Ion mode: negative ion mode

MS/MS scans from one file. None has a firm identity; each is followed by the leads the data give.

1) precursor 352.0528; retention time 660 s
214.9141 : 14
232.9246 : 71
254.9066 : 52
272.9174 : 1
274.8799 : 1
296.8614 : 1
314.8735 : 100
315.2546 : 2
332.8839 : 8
Likely inorganic or metal-containing ion. (p = 0.65)

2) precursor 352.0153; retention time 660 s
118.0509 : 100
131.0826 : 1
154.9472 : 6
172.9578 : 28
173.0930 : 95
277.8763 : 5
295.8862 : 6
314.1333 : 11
Low-mass fragments fit 118.0509 C4H8NO3-. Formula: undetermined. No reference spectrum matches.

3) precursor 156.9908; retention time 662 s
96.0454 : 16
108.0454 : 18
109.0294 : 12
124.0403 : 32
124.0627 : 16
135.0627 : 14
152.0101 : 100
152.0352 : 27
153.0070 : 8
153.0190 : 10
Formula: undetermined. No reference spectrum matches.
